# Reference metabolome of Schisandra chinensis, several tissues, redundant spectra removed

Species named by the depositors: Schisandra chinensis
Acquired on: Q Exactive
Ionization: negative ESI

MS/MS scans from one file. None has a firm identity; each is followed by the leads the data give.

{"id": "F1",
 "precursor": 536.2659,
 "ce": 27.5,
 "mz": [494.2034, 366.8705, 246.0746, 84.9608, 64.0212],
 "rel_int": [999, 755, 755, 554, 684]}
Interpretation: Tentative composition C31H38NO7-. Some main peaks are unassigned, so the spectrum may be mixed.

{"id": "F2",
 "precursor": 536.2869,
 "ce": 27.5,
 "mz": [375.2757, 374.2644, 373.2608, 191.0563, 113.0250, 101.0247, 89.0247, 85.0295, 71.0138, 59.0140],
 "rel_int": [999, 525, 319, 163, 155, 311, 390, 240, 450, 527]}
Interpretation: Tentative composition C28H42NO9-. Estimated probability 0.82.
Fragment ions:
  59.0140 C2H3O2-
  71.0138 C3H3O2-
  85.0295 C4H5O2-
  89.0247 C3H5O3-
  101.0247 C4H5O3-
  113.0250 C5H5O3-
  191.0563 C7H11O6-
  373.2608 C20H37O6-

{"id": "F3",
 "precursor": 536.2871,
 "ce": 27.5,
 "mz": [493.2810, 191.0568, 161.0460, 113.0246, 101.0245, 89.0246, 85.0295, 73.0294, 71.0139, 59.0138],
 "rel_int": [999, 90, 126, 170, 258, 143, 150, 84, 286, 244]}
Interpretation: Tentative composition C28H42NO9-. Estimated probability 0.82.
Fragment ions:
  59.0138 C2H3O2-
  71.0139 C3H3O2-
  73.0294 C3H5O2-
  85.0295 C4H5O2-
  89.0246 C3H5O3-
  101.0245 C4H5O3-
  113.0246 C5H5O3-
  161.0460 C6H9O5-
  191.0568 C7H11O6-
  493.2810 C27H41O8-

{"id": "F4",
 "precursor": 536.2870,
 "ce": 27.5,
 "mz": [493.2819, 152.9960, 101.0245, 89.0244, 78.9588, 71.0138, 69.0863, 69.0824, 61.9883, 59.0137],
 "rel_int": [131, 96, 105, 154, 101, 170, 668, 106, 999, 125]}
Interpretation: Tentative composition C28H42NO9-. Estimated probability 0.66.
Fragment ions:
  59.0137 C2H3O2-
  71.0138 C3H3O2-
  89.0244 C3H5O3-
  101.0245 C4H5O3-
  493.2819 C27H41O8-

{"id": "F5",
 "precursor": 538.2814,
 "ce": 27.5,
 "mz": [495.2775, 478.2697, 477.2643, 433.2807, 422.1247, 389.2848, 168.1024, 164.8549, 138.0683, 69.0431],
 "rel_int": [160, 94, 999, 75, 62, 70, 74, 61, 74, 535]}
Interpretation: Tentative composition C31H40NO7-. Estimated probability 0.77.
Fragment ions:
  168.1024 C9H14NO2-
  389.2848 C28H37O-
  477.2643 C30H37O5-
  495.2775 C30H39O6-

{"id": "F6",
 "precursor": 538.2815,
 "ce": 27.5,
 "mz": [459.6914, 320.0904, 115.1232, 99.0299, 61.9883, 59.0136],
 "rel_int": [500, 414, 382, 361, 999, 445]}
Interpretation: Tentative composition C31H40NO7-. Estimated probability 0.52.
Fragment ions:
  59.0136 C2H3O2-
  320.0904 C16H16O7-•

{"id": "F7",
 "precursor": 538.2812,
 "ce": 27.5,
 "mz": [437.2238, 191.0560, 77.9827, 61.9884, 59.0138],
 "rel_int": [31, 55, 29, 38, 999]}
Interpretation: Likely formula C31H41NO7 ([M-H]-, ion C31H40NO7-). Estimated probability 0.79.
Fragment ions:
  59.0138 C2H3O2-
  191.0560 C7H11O6-

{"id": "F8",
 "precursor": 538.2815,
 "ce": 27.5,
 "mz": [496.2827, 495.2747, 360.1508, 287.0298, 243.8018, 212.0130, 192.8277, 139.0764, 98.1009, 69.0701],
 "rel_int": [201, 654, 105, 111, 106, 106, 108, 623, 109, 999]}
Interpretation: Tentative composition C31H40NO7-. Estimated probability 0.88.
Fragment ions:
  69.0701 C5H9-
  139.0764 C8H11O2-
  495.2747 C30H39O6-
  496.2827 C30H40O6-•

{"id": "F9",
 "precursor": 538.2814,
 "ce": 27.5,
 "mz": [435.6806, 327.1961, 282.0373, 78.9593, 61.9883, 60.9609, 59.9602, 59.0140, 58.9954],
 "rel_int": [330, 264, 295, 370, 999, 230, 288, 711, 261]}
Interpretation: Tentative composition C31H40NO7-. Estimated probability 0.81.
Fragment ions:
  59.0140 C2H3O2-
  327.1961 C21H27O3-

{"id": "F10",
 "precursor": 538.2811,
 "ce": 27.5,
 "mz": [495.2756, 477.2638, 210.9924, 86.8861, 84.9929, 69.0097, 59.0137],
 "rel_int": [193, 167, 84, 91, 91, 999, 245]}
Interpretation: Mass differences fit HNCO to 495.2756. Small ions: 69.0097 C2HN2O-, 59.0137 C2H3O2-.

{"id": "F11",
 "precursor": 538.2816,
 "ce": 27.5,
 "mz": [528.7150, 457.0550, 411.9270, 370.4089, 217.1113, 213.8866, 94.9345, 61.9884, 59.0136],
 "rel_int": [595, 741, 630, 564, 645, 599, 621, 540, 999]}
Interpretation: Tentative composition C31H40NO7-. Some main peaks are unassigned, so the spectrum may be mixed.

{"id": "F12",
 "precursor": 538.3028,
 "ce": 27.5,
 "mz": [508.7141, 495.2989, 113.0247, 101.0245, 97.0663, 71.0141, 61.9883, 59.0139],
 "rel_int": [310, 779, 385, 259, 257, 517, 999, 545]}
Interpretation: Tentative composition C28H44NO9-. Estimated probability 0.73.
Fragment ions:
  59.0139 C2H3O2-
  71.0141 C3H3O2-
  97.0663 C6H9O-
  101.0245 C4H5O3-
  113.0247 C5H5O3-

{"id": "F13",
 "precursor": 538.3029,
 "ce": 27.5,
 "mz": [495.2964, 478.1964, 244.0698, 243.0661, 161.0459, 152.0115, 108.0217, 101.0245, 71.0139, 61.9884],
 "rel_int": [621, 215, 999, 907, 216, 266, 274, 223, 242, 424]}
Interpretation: Small ions: 161.0459 C6H9O5-, 101.0245 C4H5O3-, 71.0139 C3H3O2-. Commonly read as 161.0459 (hexose fragment), though other structures fit.

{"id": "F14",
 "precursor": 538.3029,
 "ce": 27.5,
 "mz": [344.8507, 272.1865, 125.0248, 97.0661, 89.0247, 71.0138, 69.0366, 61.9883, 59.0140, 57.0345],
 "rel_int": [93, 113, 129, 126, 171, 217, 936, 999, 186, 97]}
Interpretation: Tentative composition C28H44NO9-. Estimated probability 0.72.
Fragment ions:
  57.0345 C3H5O-
  59.0140 C2H3O2-
  71.0138 C3H3O2-
  89.0247 C3H5O3-
  97.0661 C6H9O-
  125.0248 C6H5O3-
  272.1865 C14H26NO4-

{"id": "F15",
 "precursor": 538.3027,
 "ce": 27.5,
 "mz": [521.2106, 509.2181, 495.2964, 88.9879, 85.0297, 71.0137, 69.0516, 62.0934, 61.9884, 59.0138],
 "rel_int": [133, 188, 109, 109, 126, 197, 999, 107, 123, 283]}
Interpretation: Small ions: 85.0297 C4H5O2-, 71.0137 C3H3O2-, 59.0138 C2H3O2-.

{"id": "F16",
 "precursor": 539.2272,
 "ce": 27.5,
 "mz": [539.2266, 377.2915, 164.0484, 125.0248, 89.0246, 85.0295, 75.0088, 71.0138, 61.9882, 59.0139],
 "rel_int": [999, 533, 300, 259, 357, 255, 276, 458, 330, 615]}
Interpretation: Small ions: 125.0248 C6H5O3-, 89.0246 C3H5O3-, 85.0295 C4H5O2-, 75.0088 C2H3O3-, 71.0138 C3H3O2-, 59.0139 C2H3O2-. Commonly read as 89.0246 (lactate), though other structures fit.

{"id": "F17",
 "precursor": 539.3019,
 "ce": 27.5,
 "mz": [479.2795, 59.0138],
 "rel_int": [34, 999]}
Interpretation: Tentative composition C32H43O7-. Estimated probability 0.88.
Fragment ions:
  59.0138 C2H3O2-
Chance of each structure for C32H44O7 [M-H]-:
  CC(=O)OC1CCC2(C)C3CCC4(C)C5C(CC4(C)C3=CCC2C1(C)C(=O)O)OC(=O)C5CC(=O)C=C(C)C: 0.13
  not listed: 0.87

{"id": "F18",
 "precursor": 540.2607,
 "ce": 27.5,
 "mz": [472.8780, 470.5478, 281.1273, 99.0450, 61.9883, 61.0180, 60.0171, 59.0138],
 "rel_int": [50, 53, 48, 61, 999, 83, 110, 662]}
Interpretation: Tentative formulas, best first: C30H38NO8- 0.80. Under C30H38NO8-: peaks explained: 99.0450 C5H7O2-, 59.0138 C2H3O2-.

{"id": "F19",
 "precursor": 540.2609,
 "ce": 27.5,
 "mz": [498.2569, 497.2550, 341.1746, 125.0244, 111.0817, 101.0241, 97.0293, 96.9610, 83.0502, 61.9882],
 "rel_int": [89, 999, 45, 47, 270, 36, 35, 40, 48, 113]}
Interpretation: Mass differences fit HNCO to 497.2550. Small ions: 111.0817 C7H11O-.

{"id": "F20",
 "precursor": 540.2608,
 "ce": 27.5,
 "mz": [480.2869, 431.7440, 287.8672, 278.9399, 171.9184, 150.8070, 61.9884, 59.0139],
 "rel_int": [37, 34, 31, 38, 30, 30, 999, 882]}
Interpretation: Tentative composition C30H38NO8-. Estimated probability 0.73.
Fragment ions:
  59.0139 C2H3O2-

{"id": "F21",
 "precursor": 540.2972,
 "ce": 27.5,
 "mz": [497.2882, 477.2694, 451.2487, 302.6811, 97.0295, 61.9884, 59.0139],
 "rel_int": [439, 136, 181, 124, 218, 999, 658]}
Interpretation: Tentative composition C31H42NO7-. Estimated probability 0.52.
Fragment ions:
  59.0139 C2H3O2-
  97.0295 C5H5O2-
  451.2487 C28H35O5-

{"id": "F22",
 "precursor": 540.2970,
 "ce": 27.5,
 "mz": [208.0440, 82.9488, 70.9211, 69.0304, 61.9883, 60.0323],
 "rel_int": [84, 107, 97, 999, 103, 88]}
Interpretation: Tentative composition C31H42NO7-. Some main peaks are unassigned, so the spectrum may be mixed.

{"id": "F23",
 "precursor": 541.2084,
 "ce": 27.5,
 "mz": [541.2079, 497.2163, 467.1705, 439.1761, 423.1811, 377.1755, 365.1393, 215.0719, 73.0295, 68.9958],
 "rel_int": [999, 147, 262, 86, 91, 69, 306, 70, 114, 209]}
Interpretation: Tentative composition C29H33O10-. Estimated probability 0.84.
Fragment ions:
  73.0295 C3H5O2-
  215.0719 C13H11O3-
  365.1393 C22H21O5-
  377.1755 C24H25O4-
  423.1811 C25H27O6-
  439.1761 C25H27O7-
  467.1705 C26H27O8-
  541.2079 C29H33O10- precursor

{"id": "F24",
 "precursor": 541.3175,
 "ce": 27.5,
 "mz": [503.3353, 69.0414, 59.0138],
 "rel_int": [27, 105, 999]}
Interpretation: Tentative composition C32H45O7-. Estimated probability 0.81.
Fragment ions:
  59.0138 C2H3O2-

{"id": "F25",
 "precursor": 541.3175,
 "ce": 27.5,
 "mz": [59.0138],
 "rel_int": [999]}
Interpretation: Tentative composition C32H45O7-. Estimated probability 0.82.
Fragment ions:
  59.0138 C2H3O2-

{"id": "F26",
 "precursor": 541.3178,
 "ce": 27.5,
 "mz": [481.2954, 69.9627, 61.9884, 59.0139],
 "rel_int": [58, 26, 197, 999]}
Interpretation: Tentative composition C32H45O7-. Estimated probability 0.82.
Fragment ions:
  59.0139 C2H3O2-
  481.2954 C30H41O5-

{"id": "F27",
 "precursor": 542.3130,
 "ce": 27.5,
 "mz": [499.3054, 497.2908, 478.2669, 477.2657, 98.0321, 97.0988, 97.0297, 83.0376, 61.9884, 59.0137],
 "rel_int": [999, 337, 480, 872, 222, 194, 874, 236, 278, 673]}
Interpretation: Small ions: 97.0297 C5H5O2-, 59.0137 C2H3O2-.

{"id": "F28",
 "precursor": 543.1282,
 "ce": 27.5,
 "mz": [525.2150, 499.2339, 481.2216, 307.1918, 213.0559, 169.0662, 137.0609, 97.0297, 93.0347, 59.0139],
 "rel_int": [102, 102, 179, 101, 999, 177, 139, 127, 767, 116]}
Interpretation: Tentative formulas, best first: C23H28O13P- 0.45; C30H23O10- 0.13. Small ions: 97.0297 C5H5O2-, 93.0347 C6H5O-, 59.0139 C2H3O2-. Commonly read as 93.0347 (phenolate), though other structures fit.

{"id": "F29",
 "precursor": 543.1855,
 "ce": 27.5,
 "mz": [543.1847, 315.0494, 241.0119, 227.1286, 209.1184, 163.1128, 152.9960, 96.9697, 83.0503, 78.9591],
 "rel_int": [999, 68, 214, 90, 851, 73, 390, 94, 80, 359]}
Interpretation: Small ions: 163.1128 C11H15O-, 83.0503 C5H7O-.

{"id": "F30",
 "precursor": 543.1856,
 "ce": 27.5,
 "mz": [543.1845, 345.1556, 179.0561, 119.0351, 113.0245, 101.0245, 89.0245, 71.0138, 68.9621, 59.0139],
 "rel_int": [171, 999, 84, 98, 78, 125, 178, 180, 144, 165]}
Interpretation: Tentative formulas, best first: C28H31O11- 0.28. Small ions: 119.0351 C4H7O4-, 113.0245 C5H5O3-, 101.0245 C4H5O3-, 89.0245 C3H5O3-, 71.0138 C3H3O2-, 59.0139 C2H3O2-. Commonly read as 89.0245 (lactate), though other structures fit.

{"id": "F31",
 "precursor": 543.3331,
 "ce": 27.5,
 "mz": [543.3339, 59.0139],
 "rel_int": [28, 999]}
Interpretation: Likely formula C32H48O7 ([M-H]-, ion C32H47O7-). Estimated probability 0.76.
Fragment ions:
  59.0139 C2H3O2-
  543.3339 C32H47O7- precursor
Chance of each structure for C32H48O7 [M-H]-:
  Acantrifoic acid A, C=C(CO)C1CCC2(C(=O)O)CCC3(C)C(CCC4C5(C)CCC(OC(C)=O)C(C)(C(=O)O)C5CCC43C)C12: 0.37
  azadirol, CC(=O)OC1CC2C(C)(C)C(=O)C=CC2(C)C2CCC3(C)C(=CCC3C(CO)CC(O)C(=O)C(C)(C)O)C12C: 0.03
  not listed: 0.60

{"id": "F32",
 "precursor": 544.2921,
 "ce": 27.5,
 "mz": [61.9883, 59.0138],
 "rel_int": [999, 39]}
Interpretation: Tentative composition C30H42NO8-. Estimated probability 0.75.

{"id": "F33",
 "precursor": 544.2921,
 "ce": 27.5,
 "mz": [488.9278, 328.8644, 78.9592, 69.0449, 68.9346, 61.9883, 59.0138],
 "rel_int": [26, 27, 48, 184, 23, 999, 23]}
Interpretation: Tentative composition C30H42NO8-. Estimated probability 0.69.

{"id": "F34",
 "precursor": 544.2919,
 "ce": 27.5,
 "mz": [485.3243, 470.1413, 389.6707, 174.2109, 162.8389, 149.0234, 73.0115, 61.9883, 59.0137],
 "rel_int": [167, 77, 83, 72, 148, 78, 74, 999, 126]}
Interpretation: Tentative composition C30H42NO8-. Estimated probability 0.69.
Fragment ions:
  59.0137 C2H3O2-
